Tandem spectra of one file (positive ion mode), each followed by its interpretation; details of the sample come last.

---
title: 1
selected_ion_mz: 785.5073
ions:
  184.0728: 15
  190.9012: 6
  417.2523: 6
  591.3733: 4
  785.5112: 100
Tentatively the lipid PS 35:5 (C41H70NO10P, [M+NH4]+). Estimated probability 0.51. It comes off at 10.4 min.
Annotated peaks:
184.0728 C5H15NO4P+
785.5112 precursor

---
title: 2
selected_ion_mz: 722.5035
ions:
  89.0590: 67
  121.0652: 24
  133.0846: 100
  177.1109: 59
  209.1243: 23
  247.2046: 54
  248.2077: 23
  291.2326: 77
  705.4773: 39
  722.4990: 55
Losses from the precursor: NH3 to 705.4773. Small ions: 121.0652 C8H9O+, 89.0590 C4H9O2+. Possible markers: 89.0590 (polyethylene glycol unit). No formula scored well. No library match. It comes off at 7.6 min.

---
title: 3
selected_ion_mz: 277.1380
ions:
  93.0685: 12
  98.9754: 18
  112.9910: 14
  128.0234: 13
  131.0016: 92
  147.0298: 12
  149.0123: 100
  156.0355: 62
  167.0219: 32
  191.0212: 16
Reads as calcium adduct ion (CaC11H27NO2S+). Estimated probability 0.58. It comes off at 6.8 min.

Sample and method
Source given for the study: food metagenome
Instrument: maXis
Study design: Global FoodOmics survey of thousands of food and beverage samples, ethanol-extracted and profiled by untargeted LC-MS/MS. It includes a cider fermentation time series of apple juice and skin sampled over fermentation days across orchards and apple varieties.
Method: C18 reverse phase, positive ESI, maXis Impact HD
Extract: ethanol-water
Material: food
Dataset: GFOP - Food - Plate1-26;28
Tags: Food, Global FoodOmics, GFOP, Beverage
Accession: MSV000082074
